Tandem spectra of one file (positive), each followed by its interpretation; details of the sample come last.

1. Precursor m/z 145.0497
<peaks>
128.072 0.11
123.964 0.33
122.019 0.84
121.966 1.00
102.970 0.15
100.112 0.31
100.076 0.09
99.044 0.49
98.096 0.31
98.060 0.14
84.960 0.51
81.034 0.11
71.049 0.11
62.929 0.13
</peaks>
Composition C6H9O4+; not identified further. Much of the strong signal is not assigned to this ion. Retention 3.5 min.

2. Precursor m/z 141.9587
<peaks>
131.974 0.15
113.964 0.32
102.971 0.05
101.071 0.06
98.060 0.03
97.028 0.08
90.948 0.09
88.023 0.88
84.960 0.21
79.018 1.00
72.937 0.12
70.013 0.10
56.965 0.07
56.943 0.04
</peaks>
Likely inorganic or metal-containing ion. Estimated probability 0.80. Retention 3.8 min.

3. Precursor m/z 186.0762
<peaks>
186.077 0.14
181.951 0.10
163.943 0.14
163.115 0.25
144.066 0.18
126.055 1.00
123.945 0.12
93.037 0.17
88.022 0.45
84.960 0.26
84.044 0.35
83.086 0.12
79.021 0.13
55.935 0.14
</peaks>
Tentative composition C8H12NO4+. Retention 3.7 min.

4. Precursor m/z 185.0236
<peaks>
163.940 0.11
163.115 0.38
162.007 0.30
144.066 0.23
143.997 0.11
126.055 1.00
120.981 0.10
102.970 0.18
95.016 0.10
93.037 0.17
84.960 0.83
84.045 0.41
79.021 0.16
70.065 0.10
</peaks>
Likely inorganic or metal-containing ion. A better scan would help confirm this. Estimated probability 0.78. Retention 3.6 min.

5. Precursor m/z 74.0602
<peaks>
74.060 1.00 [C3H8NO+ (precursor)]
71.530 0.02
71.029 0.09
68.527 0.02
60.521 0.04
59.522 0.11
58.030 0.05 [C2H4NO+]
57.071 0.01
57.034 0.22 [C3H5O+]
56.966 0.02
56.050 0.62 [C3H6N+]
55.055 0.02
</peaks>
C3H8NO+; most likely C3H7NO as [M+H]+. No structure assigned. Estimated probability 0.93. Retention 3.5 min.
Structure candidates for C3H7NO [M+H]+, most likely first: Aminoacetone, CC(=O)CN (0.42) | Acetone oxime, CC(C)=NO (0.06) | N-Methylacetamide, CNC(C)=O (0.03) | 3-Aminopropanal, NCCC=O (0.03) | not listed (0.46)

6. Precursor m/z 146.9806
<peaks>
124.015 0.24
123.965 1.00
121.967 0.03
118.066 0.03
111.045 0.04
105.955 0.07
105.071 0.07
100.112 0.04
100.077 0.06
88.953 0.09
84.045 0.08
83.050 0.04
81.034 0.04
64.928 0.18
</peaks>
Likely inorganic or metal-containing ion. Estimated probability 0.80. Retention 3.7 min.

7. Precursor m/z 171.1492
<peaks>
171.149 1.00 [C9H19N2O+ (precursor)]
150.014 0.31
149.941 0.10
148.977 0.25
130.968 0.13
129.071 0.09
126.093 0.06 [C7H12NO+]
125.963 0.06
122.019 0.19
107.952 0.05
89.071 0.94 [C3H9N2O+]
83.086 0.16 [C6H11+]
72.045 0.52 [C3H6NO+]
55.055 0.05 [C4H7+]
</peaks>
[M+H]+ of C9H18N2O; best candidate, uncertain: 3-Cyclohexyl-1,1-dimethylurea, CN(C)C(=O)NC1CCCCC1. Estimated probability 0.62. Retention 3.5 min.
Structure candidates for C9H18N2O [M+H]+, most likely first: 3-Cyclohexyl-1,1-dimethylurea, CN(C)C(=O)NC1CCCCC1 (0.62) | not listed (0.38)

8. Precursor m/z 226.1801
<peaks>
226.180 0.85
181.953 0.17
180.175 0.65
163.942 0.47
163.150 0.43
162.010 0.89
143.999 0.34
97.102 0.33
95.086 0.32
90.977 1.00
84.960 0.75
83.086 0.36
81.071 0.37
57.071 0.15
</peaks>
Composition C13H24NO2+; not identified further. A better scan would help confirm this. Much of the strong signal is not assigned to this ion. Retention 3.8 min.

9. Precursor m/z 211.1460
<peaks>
211.144 1.00 [C11H19N2O2+ (precursor)]
195.078 0.06
183.151 0.07
147.118 0.07
138.129 0.06 [C9H16N+]
98.061 0.15 [C5H8NO+]
95.086 0.05 [C7H11+]
88.076 0.30 [C4H10NO+]
86.097 0.53 [C5H12N+]
83.086 0.06 [C6H11+]
83.022 0.07
82.027 0.08
80.948 0.07
70.066 0.21 [C4H8N+]
</peaks>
[M+H]+ of C11H18N2O2; a weak lead is Cyclo(proline-leucine), CC(C)CC1NC(=O)C2CCCN2C1=O or something close to it. Class: Carboxylic acids and derivatives. Estimated probability 0.63. Retention 3.6 min.
Structure candidates for C11H18N2O2 [M+H]+, most likely first: Cyclo(proline-leucine), CC(C)CC1NC(=O)C2CCCN2C1=O (0.63) | not listed (0.37)

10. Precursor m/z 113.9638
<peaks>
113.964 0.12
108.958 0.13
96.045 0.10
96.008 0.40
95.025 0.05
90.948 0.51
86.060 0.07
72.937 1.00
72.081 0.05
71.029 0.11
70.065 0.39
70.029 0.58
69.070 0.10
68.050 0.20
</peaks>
Reads as iron adduct ion (FeC2H4NO+). Estimated probability 0.97. Retention 3.7 min.

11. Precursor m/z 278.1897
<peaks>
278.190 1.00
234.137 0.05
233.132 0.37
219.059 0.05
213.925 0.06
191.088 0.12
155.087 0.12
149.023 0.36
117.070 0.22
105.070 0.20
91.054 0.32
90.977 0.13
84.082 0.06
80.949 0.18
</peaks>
Composition C20H24N+; not identified further. A better scan would help confirm this. Retention 3.8 min.

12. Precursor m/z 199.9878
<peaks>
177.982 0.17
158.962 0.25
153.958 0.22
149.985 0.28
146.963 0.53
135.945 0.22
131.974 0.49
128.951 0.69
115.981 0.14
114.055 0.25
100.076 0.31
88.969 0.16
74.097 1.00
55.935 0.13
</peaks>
Likely inorganic or metal-containing ion. Estimated probability 0.80. Retention 3.6 min.

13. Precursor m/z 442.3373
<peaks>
425.315 0.02
175.133 0.13 [C9H19O3+]
118.095 0.03
117.091 0.37 [C6H13O2+]
59.050 1.00 [C3H7O+]
57.034 0.05 [C3H5O+]
</peaks>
[M+NH4]+ of C21H44O8, probably PPG (7), CC(O)COC(C)COC(C)COC(C)COC(C)COC(C)COC(C)CO. Estimated probability 0.85. Retention 3.6 min.
Structure candidates for C21H44O8 [M+NH4]+, most likely first: PPG (7), CC(O)COC(C)COC(C)COC(C)COC(C)COC(C)COC(C)CO (0.85) | CC(O)COCC(C)OCC(C)OCC(C)OCC(C)OCC(C)OCC(C)O (0.03) | not listed (0.12)

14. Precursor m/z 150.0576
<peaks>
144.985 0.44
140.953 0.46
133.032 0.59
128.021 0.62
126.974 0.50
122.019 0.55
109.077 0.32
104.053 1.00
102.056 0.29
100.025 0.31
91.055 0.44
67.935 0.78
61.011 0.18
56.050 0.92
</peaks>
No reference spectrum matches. No confident formula. Neutral losses: NH3 to 133.032, CH2O2 to 104.053. By mass alone: 102.056 C4H8NO2+, 91.055 C7H7+, 56.050 C3H6N+. Commonly read as 91.055 (benzyl or tropylium), though other structures fit. Retention 3.8 min.

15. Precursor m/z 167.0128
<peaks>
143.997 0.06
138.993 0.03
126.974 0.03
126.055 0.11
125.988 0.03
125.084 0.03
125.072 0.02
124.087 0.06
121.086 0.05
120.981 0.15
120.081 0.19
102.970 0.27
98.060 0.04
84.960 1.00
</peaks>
Reads as calcium adduct ion (CaC5H7N2O2+). A better scan would help confirm this. Estimated probability 0.84. Retention 3.6 min.

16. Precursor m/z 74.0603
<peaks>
74.060 1.00 [C3H8NO+ (precursor)]
71.530 0.02
71.029 0.09
68.527 0.05
59.521 0.16
58.999 0.02
58.030 0.05 [C2H4NO+]
57.071 0.01
57.034 0.24 [C3H5O+]
56.966 0.02
56.050 0.52 [C3H6N+]
55.055 0.02
</peaks>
C3H8NO+; most likely C3H7NO as [M+H]+. No structure assigned. Estimated probability 0.99. Retention 3.8 min.
Structure candidates for C3H7NO [M+H]+, most likely first: Aminoacetone, CC(=O)CN (0.27) | Propanamide, CCC(N)=O (0.04) | 3-Aminopropanal, NCCC=O (0.03) | not listed (0.66)

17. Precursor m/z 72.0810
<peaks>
72.081 1.00 [C4H10N+ (precursor)]
68.527 0.04
60.958 0.04
59.522 0.07
58.999 0.01
57.058 0.12
56.058 0.03
56.050 0.10 [C3H6N+]
55.055 0.54 [C4H7+]
55.019 0.01
</peaks>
C4H10N+; most likely C4H9N as [M+H]+. No structure assigned. Estimated probability 0.89. Retention 3.6 min.
Structure candidates for C4H9N [M+H]+, most likely first: Pyrrolidine, C1CCNC1 (0.27) | cyclopropyl(methanidyl)azanium, [CH2-][NH2+]C1CC1 (0.06) | methanidyl(prop-2-enyl)azanium, C=CC[NH2+][CH2-] (0.05) | 1-methanidylazetidin-1-ium, [CH2-][NH+]1CCC1 (0.05) | N-methylprop-1-en-2-amine, C=C(C)NC (0.04) | not listed (0.53)

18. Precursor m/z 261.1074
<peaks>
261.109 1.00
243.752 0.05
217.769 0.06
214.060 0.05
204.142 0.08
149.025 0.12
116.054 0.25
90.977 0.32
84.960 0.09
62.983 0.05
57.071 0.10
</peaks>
Tentative composition C13H18NaO4+. A better scan would help confirm this. Retention 3.7 min.

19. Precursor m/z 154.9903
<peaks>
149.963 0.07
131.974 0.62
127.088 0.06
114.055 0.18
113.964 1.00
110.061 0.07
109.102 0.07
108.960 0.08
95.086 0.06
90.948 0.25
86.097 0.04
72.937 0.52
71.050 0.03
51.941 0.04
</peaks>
Likely inorganic or metal-containing ion. Estimated probability 0.80. Retention 3.8 min.

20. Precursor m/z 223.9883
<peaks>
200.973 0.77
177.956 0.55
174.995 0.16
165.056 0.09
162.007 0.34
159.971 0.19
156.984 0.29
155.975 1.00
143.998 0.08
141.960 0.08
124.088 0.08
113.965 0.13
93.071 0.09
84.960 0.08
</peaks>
Likely inorganic or metal-containing ion. Estimated probability 0.80. Retention 3.8 min.

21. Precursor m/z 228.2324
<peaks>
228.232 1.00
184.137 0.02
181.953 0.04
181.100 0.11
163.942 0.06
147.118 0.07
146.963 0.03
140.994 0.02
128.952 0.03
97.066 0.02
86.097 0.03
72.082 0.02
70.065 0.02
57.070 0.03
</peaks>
Composition C14H30NO+; not identified further. A better scan would help confirm this. Retention 3.5 min.

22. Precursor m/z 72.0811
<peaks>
72.081 1.00 [C4H10N+ (precursor)]
68.527 0.04
60.958 0.03
59.522 0.09
57.058 0.14
56.058 0.03
56.050 0.08 [C3H6N+]
55.055 0.56 [C4H7+]
55.019 0.01
53.039 0.02
</peaks>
C4H10N+; most likely C4H9N as [M+H]+. No structure assigned. A better scan would help confirm this. Estimated probability 0.85. Retention 3.8 min.
Structure candidates, most likely first: Pyrrolidine, C1CCNC1 as [M+H]+ (0.38) | 1-amino-2-methylpropan-2-ol, CC(C)(O)CN as [M+H-H2O]+ (0.05) | not listed (0.57)

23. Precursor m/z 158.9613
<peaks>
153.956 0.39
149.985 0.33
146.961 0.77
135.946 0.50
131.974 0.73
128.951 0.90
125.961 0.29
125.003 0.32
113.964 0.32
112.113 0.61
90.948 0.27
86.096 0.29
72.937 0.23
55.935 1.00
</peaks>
Likely inorganic or metal-containing ion. Estimated probability 0.80. Retention 3.8 min.

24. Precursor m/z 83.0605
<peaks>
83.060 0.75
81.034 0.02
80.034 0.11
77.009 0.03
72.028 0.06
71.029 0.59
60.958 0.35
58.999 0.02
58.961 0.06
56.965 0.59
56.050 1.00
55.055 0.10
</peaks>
Composition C4H7N2+; not identified further. A better scan would help confirm this. Retention 3.6 min.

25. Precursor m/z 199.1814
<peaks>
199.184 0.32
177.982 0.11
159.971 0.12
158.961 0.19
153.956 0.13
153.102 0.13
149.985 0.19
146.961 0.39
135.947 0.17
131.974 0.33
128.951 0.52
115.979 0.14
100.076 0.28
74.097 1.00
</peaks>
C11H23N2O+; most likely C11H22N2O as [M+H]+. No structure assigned. Much of the strong signal is not assigned to this ion. Retention 3.8 min.

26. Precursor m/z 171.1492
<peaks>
171.149 1.00 [C9H19N2O+ (precursor)]
150.014 0.30
149.941 0.11
148.977 0.23
130.968 0.06
126.093 0.05 [C7H12NO+]
125.962 0.05
122.019 0.15
112.077 0.04 [C6H10NO+]
89.071 0.88 [C3H9N2O+]
88.954 0.04
83.086 0.15 [C6H11+]
72.045 0.60 [C3H6NO+]
55.055 0.08 [C4H7+]
</peaks>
[M+H]+ of C9H18N2O; best candidate, uncertain: 3-Cyclohexyl-1,1-dimethylurea, CN(C)C(=O)NC1CCCCC1. Estimated probability 0.62. Retention 3.8 min.
Structure candidates for C9H18N2O [M+H]+, most likely first: 3-Cyclohexyl-1,1-dimethylurea, CN(C)C(=O)NC1CCCCC1 (0.62) | not listed (0.38)

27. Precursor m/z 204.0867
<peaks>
186.078 0.11
163.005 0.21
162.010 0.25
144.067 0.16 [C6H10NO3+]
138.057 0.28
128.952 0.07
126.055 1.00 [C6H8NO2+]
116.054 0.07
113.965 0.21
102.971 0.09
87.044 0.36 [C4H7O2+]
84.960 0.50
84.044 0.61 [C4H6NO+]
60.045 0.10 [C2H6NO+]
</peaks>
[M+H-H2O]+ of C8H15NO6; a weak lead is N-acetylglucosamine, CC(=O)NC1C(O)OC(CO)C(O)C1O or something close to it. Estimated probability 0.58. Retention 3.7 min.
Structure candidates, most likely first: N-acetylglucosamine, CC(=O)NC1C(O)OC(CO)C(O)C1O as [M+H-H2O]+ (0.36) | N-Acetyl-D-Mannosamine, CC(=O)NC(C=O)C(O)C(O)C(O)CO as [M+H-H2O]+ (0.04) | CC1=NC2C(O1)OC(CO)C(O)C2O as [M+H]+ (0.03) | not listed (0.57)

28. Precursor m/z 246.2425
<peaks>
246.242 1.00 [C14H32NO2+ (precursor)]
229.239 0.01
228.232 0.06 [C14H30NO+]
124.087 0.16
106.086 0.08
102.091 0.03
88.076 0.08
85.102 0.01 [C6H13+]
71.086 0.01 [C5H11+]
70.065 0.04
57.070 0.03 [C4H9+]
</peaks>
Composition C14H32NO2+; not identified further. Estimated probability 1.00. Retention 3.7 min.

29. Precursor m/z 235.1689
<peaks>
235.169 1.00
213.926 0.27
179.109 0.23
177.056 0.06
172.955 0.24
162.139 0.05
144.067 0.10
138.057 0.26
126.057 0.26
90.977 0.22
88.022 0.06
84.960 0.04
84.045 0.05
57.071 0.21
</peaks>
Tentative composition C15H23O2+. Much of the strong signal is not assigned to this ion. Retention 3.8 min.

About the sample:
Acquired on: Q-Exactive
Run type: blank
Title: Mouse Fecal Metabolites
Keywords: Mouse, Fecal, Feces
